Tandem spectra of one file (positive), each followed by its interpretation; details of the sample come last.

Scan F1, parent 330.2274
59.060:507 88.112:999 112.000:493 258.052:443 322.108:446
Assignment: Tentative composition C17H32NO5+. A better scan would help confirm this. Much of the strong signal is not assigned to this ion. The spectrum may be mixed. Retention time: 17.6 min. CE 30.

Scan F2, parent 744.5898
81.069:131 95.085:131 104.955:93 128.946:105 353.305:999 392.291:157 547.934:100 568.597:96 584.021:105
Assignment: Likely formula C42H82NO7P ([M+H]+, ion C42H83NO7P+). Confidence 0.75. Retention time: 17.5 min. CE 30.

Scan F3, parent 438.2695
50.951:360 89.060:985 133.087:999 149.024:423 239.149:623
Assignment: Tentative composition C20H40NO9+. The call may need more than this one scan. Confidence 0.73. The spectrum may be mixed. Retention time: 17.5 min. CE 30.

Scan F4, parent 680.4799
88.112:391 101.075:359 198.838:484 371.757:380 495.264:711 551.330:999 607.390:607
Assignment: Tentative composition C42H67NO4P+. A better scan would help confirm this. Retention time: 17.5 min. CE 30.

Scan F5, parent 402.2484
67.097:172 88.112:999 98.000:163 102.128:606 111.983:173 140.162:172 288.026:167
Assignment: Fragments with one fitting formula: 102.128 C6H16N+, 88.112 C5H14N+. Candidate ion formulas, none certain: C20H36NO7+ (57% of fragment height). The spectrum may be mixed. Retention time: 17.5 min. CE 30.

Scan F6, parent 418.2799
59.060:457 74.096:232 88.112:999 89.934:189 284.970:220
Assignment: Fragments with one fitting formula: 88.112 C5H14N+, 74.096 C4H12N+, 59.060 C2H7N2+. The spectrum may be mixed. Retention time: 17.5 min. CE 30.

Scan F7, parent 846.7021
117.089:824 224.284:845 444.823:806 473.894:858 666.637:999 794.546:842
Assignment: Mass differences fit C6H12O6 to 666.637. Tentatively the lipid HexCer 42:0;O4 (C48H95NO10, [M+H]+). Much of the strong signal is not assigned to this ion. Retention time: 17.6 min. CE 30.

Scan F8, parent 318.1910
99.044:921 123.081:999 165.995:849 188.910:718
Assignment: Tentative composition C15H28NO6+. A better scan would help confirm this. Confidence 0.78. Retention time: 17.5 min. CE 30.

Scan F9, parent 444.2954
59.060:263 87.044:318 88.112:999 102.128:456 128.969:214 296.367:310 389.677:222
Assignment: Fragments with one fitting formula: 102.128 C6H16N+, 88.112 C5H14N+, 87.044 C4H7O2+, 59.060 C2H7N2+. The spectrum may be mixed. Retention time: 17.5 min. CE 30.

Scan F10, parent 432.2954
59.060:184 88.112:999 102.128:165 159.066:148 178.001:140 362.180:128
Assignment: Fragments with one fitting formula: 159.066 C8H7N4+, 102.128 C6H16N+, 88.112 C5H14N+, 59.060 C2H7N2+. The spectrum may be mixed. Retention time: 17.6 min. CE 30.

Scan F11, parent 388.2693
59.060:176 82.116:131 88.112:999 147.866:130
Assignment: Tentative composition C20H38NO6+. This ion alone may not settle the call. Confidence 0.60. The spectrum may be mixed. Retention time: 17.6 min. CE 30.

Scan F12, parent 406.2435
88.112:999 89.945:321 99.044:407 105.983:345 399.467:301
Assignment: Tentative composition C19H36NO8+. A better scan would help confirm this. Confidence 0.75. Retention time: 17.6 min. CE 30.

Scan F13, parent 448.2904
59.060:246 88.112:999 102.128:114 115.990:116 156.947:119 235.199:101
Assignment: Fragments with one fitting formula: 102.128 C6H16N+, 88.112 C5H14N+, 59.060 C2H7N2+. Retention time: 17.6 min. CE 30.

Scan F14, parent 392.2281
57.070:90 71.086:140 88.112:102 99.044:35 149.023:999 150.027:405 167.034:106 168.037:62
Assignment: Tentative composition C18H34NO8+. The call may need more than this one scan. Confidence 0.59. The spectrum may be mixed. Retention time: 17.6 min. CE 30.

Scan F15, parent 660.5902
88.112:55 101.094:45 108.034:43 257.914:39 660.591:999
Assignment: Tentative composition C40H79NNaO4+. This ion alone may not settle the call. Retention time: 17.6 min. CE 30.

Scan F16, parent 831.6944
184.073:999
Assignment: Likely formula C47H95N2O7P ([M+H]+, ion C47H96N2O7P+). Confidence 0.85. Retention time: 17.5 min. CE 30.

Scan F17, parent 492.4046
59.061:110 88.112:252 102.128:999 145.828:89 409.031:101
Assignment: Tentative composition C30H54NO4+. A better scan would help confirm this. Confidence 0.76. The spectrum may be mixed. Retention time: 17.6 min. CE 30.

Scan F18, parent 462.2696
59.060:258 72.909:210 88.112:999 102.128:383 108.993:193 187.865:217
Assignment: Fragments with one fitting formula: 102.128 C6H16N+, 88.112 C5H14N+, 59.060 C2H7N2+. The spectrum may be mixed. Retention time: 17.6 min. CE 30.

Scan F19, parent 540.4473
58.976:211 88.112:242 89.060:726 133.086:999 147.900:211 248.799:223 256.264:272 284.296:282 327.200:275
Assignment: Tentative composition C28H62NO8+. Confidence 0.69. The spectrum may be mixed. Retention time: 17.6 min. CE 30.

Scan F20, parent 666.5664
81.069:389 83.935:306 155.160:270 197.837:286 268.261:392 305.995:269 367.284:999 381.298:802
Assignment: Likely formula C40H72O6 ([M+NH4]+, ion C40H76NO6+). A better scan would help confirm this. Confidence 0.91. Retention time: 17.5 min. CE 30.

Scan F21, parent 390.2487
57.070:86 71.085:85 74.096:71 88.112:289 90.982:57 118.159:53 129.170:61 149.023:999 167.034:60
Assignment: Fragments with one fitting formula: 88.112 C5H14N+, 74.096 C4H12N+, 71.085 C5H11+, 57.070 C4H9+. Retention time: 17.6 min. CE 30.

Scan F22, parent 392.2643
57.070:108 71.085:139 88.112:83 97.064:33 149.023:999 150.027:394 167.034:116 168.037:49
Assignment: Tentative composition C19H38NO7+. This ion alone may not settle the call. Confidence 0.76. The spectrum may be mixed. Retention time: 17.5 min. CE 30.

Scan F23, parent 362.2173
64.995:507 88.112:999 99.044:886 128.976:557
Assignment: Tentative composition C17H32NO7+. A better scan would help confirm this. Confidence 0.83. Retention time: 17.5 min. CE 30.

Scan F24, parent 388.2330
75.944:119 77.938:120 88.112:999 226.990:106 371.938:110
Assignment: Tentative composition C19H34NO7+. This ion alone may not settle the call. Confidence 0.67. The spectrum may be mixed. Retention time: 17.6 min. CE 30.

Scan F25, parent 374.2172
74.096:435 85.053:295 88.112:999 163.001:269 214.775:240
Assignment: Fragments with one fitting formula: 88.112 C5H14N+, 74.096 C4H12N+. The spectrum may be mixed. Retention time: 17.5 min. CE 30.

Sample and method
Sample origin: Caenorhabditis elegans
MS platform: Thermo Orbitrap ID-X Tribrid
Genotype: osm-8(dr170) mutant
Method: positive mode lipidomics, C18
Medium: NGM plates with OP50, 51 mM NaCl
Material: whole worms (day 1 adults)
Time: day 1 adult
Sample: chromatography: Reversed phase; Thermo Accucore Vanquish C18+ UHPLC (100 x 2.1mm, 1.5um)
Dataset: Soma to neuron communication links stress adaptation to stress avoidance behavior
